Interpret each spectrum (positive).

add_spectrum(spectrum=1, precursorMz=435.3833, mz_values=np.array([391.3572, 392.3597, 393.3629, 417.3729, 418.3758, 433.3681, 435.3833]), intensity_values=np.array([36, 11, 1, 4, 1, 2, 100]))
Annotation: Tentative composition C28H51O3+. Estimated probability 0.73. RT = 619 s.
Peaks:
  435.3833 C28H51O3+ precursor
  417.3729 C28H49O2+ loss of H2O
  391.3572 C26H47O2+ loss of C2H4O

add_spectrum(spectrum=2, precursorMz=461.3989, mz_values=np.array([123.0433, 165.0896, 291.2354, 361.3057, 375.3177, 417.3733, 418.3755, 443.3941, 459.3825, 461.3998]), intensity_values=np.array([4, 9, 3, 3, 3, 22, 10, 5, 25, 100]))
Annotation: Tentative composition C30H53O3+. RT = 623 s

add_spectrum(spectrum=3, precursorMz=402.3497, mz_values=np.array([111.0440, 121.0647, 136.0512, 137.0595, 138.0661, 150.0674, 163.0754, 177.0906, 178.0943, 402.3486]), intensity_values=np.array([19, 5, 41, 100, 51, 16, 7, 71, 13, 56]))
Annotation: Fragments with one fitting formula: 138.0661 C6H8N3O+, 121.0647 C8H9O+, 111.0440 C6H7O2+. Formula: undetermined. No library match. RT = 637 s

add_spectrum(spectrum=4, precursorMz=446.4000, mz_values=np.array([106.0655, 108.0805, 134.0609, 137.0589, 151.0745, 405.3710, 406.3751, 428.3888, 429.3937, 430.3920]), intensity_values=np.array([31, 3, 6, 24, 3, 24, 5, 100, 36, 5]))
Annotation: Ion C29H52NO2+, likely [M+H]+ of C29H51NO2; structure open. Estimated probability 0.79. RT = 637 s.
Peaks:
  428.3888 C29H50NO+ loss of H2O
  405.3710 C27H49O2+ loss of C2H3N
  137.0589 C8H9O2+
  106.0655 C7H8N+

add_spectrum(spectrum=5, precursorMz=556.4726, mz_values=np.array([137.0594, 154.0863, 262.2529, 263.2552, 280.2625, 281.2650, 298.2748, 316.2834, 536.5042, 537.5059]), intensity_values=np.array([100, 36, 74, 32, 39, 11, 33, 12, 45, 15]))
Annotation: Likely the lipid FA 28:2 amide of dopamine (C36H61NO3, [M+H]+). Estimated probability 0.76. RT = 640 s.
Peaks:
  316.2834 C18H38NO3+
  298.2748 C18H36NO2+
  280.2625 C18H34NO+
  262.2529 C18H32N+
  154.0863 C8H12NO2+
  137.0594 C8H9O2+

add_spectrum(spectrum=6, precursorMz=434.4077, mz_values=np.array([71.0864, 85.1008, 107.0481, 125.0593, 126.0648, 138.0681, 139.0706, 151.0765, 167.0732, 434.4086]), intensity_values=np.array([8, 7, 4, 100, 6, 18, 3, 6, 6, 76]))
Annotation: Fragments with one fitting formula: 125.0593 C7H9O2+, 85.1008 C6H13+. Formula: undetermined. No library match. RT = 647 s

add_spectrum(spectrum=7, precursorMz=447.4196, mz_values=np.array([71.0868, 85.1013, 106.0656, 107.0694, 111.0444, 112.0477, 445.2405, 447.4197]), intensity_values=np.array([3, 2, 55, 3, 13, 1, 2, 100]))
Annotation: Fragments with one fitting formula: 111.0444 C6H7O2+, 106.0656 C7H8N+. Formula: undetermined. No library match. RT = 678 s

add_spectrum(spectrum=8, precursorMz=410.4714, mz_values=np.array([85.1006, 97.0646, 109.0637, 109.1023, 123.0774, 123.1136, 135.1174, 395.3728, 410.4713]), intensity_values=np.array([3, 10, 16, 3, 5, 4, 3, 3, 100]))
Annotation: Fragments with one fitting formula: 97.0646 C6H9O+, 85.1006 C6H13+. Formula: undetermined. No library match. RT = 679 s

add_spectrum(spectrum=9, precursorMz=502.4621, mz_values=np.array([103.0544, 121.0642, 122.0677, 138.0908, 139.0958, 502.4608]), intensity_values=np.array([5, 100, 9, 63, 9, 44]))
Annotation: [M+H]+ of C33H59NO2; probably N-[2-(4-hydroxyphenyl)ethyl]pentacosanamide, CCCCCCCCCCCCCCCCCCCCCCCCC(=O)NCCc1ccc(O)cc1 or a near isomer. Class: Phenols. Estimated probability 0.80. RT = 680 s.
Ranked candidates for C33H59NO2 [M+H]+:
  N-[2-(4-hydroxyphenyl)ethyl]pentacosanamide, CCCCCCCCCCCCCCCCCCCCCCCCC(=O)NCCc1ccc(O)cc1 39%
  none of these 61%
Peaks:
  502.4608 C33H60NO2+ precursor
  138.0908 C8H12NO+
  121.0642 C8H9O+
  103.0544 C8H7+

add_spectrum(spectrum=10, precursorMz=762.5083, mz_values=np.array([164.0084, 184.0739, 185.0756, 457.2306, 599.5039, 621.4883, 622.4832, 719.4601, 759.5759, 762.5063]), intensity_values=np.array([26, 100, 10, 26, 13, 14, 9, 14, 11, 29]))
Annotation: Tentative composition C41H74NNaO8P+. Class: Glycerophospholipids. Estimated probability 0.64. RT = 689 s.
Peaks:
  762.5063 C41H74NNaO8P+ precursor
  719.4601 C39H69NaO8P+ loss of C2H5N
  622.4832 C40H64NO4+
  621.4883 C37H68NO4P+•
  599.5039 C39H67O4+
  457.2306 C21H39NaO7P+
  164.0084 C2H8NNaO4P+

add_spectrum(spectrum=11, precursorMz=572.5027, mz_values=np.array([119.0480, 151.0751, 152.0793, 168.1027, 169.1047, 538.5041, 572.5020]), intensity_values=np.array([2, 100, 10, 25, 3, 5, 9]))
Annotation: Formula candidates: C37H66NO3+, score 0.80. If right, neutral C37H65NO3, [M+H]+. Under C37H66NO3+: fragments: 168.1027 C9H14NO2+, 151.0751 C9H11O2+. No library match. RT = 691 s

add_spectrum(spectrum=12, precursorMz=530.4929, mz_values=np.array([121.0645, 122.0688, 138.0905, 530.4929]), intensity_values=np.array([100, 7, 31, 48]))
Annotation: Tentatively N-[2-(4-hydroxyphenyl)ethyl]heptacosanamide, CCCCCCCCCCCCCCCCCCCCCCCCCCC(=O)NCCc1ccc(O)cc1 or a related isomer (C35H63NO2, [M+H]+). Class: Phenols. Estimated probability 0.53. RT = 696 s.
Ranked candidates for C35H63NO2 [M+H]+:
  N-[2-(4-hydroxyphenyl)ethyl]heptacosanamide, CCCCCCCCCCCCCCCCCCCCCCCCCCC(=O)NCCc1ccc(O)cc1 53%
  none of these 47%
Peaks:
  530.4929 C35H64NO2+ precursor
  138.0905 C8H12NO+
  121.0645 C8H9O+

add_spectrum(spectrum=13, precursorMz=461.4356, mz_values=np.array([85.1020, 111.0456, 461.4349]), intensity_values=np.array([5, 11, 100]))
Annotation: Tentative composition C31H57O2+. A better scan would help confirm this. RT = 697 s

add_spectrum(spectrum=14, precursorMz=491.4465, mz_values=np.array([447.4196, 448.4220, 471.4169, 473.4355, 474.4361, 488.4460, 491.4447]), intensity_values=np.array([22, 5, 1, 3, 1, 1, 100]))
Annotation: Precursor loses H2O to 473.4355. Formula candidates: C32H59O3+, score 0.90. If right, neutral C32H58O3, [M+H]+. Under C32H59O3+: fragment formulas: 473.4355 C32H57O2+, 447.4196 C30H55O2+. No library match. RT = 702 s

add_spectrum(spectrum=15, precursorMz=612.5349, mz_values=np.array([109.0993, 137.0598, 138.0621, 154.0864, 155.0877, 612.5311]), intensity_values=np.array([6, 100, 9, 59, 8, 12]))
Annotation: Formula candidates: C40H70NO3+, score 0.75. If right, neutral C40H69NO3, [M+H]+. Under C40H70NO3+: peaks explained: 154.0864 C8H12NO2+, 137.0598 C8H9O2+. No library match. RT = 705 s

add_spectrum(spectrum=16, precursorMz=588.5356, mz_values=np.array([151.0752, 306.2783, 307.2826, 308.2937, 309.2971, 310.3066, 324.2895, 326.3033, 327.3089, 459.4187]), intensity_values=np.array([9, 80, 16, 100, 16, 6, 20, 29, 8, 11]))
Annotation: Ion C38H70NO3+, likely [M+H]+ of C38H69NO3; structure open. Estimated probability 0.83. RT = 715 s.
Ranked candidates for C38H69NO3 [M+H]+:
  CCCCCC=CCC=CCCCCCCCC(=O)NCCOC(=O)CCCCCCCC=CCCCCCCCC (in silico) 14%
  none of these 86%
Peaks:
  459.4187 C31H55O2+
  324.2895 C20H38NO2+
  308.2937 C20H38NO+
  306.2783 C20H36NO+
  151.0752 C9H11O2+

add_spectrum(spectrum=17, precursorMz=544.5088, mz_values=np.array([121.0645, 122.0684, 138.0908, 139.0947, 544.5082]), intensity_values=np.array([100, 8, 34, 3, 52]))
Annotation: Tentatively N-[2-(4-hydroxyphenyl)ethyl]octacosanamide, CCCCCCCCCCCCCCCCCCCCCCCCCCCC(=O)NCCc1ccc(O)cc1 or a related isomer (C36H65NO2, [M+H]+). Class: Phenols. Estimated probability 0.56. RT = 717 s.
Ranked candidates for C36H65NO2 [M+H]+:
  N-[2-(4-hydroxyphenyl)ethyl]octacosanamide, CCCCCCCCCCCCCCCCCCCCCCCCCCCC(=O)NCCc1ccc(O)cc1 56%
  none of these 44%
Peaks:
  544.5082 C36H66NO2+ precursor
  138.0908 C8H12NO+
  121.0645 C8H9O+

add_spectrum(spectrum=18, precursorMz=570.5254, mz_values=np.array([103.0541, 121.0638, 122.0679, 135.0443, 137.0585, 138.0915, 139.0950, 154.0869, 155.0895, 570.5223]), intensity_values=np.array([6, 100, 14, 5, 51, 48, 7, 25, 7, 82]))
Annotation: Fragments with one fitting formula: 138.0915 C8H12NO+, 103.0541 C8H7+. Formula: undetermined. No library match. RT = 722 s

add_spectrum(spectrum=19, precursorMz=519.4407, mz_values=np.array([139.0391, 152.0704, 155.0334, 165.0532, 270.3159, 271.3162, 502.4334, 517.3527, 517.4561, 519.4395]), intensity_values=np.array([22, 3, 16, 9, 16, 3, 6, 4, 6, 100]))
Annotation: Fragments with one fitting formula: 152.0704 C8H10NO2+, 139.0391 C7H7O3+. Formula: undetermined. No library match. RT = 734 s

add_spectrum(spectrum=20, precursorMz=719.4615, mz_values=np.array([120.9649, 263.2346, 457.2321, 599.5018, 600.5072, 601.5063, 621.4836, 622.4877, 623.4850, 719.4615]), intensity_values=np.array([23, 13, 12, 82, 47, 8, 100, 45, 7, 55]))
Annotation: Tentatively the lipid PA 36:4 (C39H69O8P, [M+Na]+). Estimated probability 0.55. RT = 735 s.
Peaks:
  719.4615 C39H69NaO8P+ precursor
  621.4836 C39H66NaO4+ loss of H3PO4
  599.5018 C37H68NaO4+
  457.2321 C21H39NaO7P+
  263.2346 C16H32NaO+

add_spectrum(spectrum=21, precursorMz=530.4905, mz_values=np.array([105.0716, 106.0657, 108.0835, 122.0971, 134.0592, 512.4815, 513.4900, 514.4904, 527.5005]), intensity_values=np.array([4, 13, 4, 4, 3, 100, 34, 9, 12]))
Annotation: Ion C35H64NO2+, likely [M+H]+ of C35H63NO2; structure open. Estimated probability 0.77. RT = 744 s.
Peaks:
  513.4900 C35H63NO+•
  512.4815 C35H62NO+ loss of H2O
  106.0657 C7H8N+

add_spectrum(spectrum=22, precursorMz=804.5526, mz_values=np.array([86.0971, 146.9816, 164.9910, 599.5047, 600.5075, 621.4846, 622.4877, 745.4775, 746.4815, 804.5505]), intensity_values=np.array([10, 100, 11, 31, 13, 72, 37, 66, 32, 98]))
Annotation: Tentatively the lipid PC 36:4 (C44H80NO8P, [M+Na]+). Estimated probability 0.59. RT = 750 s.
Peaks:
  804.5505 C44H80NNaO8P+ precursor
  745.4775 C41H71NaO8P+ loss of C3H9N
  146.9816 C2H5NaO4P+
  86.0971 C5H12N+

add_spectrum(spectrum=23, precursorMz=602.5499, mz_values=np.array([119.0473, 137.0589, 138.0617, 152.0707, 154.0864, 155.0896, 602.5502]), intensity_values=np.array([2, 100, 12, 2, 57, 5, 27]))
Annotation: Formula candidates: C39H72NO3+, score 0.79. If right, neutral C39H71NO3, [M+H]+. Under C39H72NO3+: main product ions: 154.0864 C8H12NO2+, 137.0589 C8H9O2+. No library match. RT = 768 s

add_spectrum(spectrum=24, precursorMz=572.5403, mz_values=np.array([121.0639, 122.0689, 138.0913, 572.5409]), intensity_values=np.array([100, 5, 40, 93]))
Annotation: [M+H]+ of C38H69NO2; probably N-[2-(4-hydroxyphenyl)ethyl]triacontanamide, CCCCCCCCCCCCCCCCCCCCCCCCCCCCCC(=O)NCCc1ccc(O)cc1 or a near isomer. Class: Phenols. Estimated probability 0.85. RT = 769 s.
Ranked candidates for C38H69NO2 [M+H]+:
  N-[2-(4-hydroxyphenyl)ethyl]triacontanamide, CCCCCCCCCCCCCCCCCCCCCCCCCCCCCC(=O)NCCc1ccc(O)cc1 21%
  none of these 79%
Peaks:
  572.5409 C38H70NO2+ precursor
  138.0913 C8H12NO+
  121.0639 C8H9O+

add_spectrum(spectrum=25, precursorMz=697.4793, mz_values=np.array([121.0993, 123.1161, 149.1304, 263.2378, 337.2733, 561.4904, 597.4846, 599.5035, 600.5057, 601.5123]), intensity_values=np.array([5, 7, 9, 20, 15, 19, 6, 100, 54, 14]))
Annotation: Tentatively the lipid PA 36:4 (C39H69O8P, [M+H]+). This ion alone may not settle the call. Estimated probability 0.66. RT = 787 s.
Peaks:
  599.5035 C39H67O4+ loss of H3PO4
  597.4846 C39H65O4+ loss of H5O4P
  337.2733 C21H37O3+
  123.1161 C9H15+

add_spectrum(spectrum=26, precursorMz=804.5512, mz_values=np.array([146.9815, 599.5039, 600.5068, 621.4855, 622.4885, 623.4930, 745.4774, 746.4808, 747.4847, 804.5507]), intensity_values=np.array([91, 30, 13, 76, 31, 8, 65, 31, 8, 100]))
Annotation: Tentatively the lipid PC 36:4 (C44H80NO8P, [M+Na]+). Estimated probability 0.59. RT = 790 s.
Peaks:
  804.5507 C44H80NNaO8P+ precursor
  745.4774 C41H71NaO8P+ loss of C3H9N
  599.5039 C39H67O4+
  146.9815 C2H5NaO4P+

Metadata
Source given for the study: food metagenome
Instrument: maXis
Method: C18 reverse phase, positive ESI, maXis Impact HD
Extract: ethanol-water
Material: food
Project: GFOP - Food - Plate1-26;28
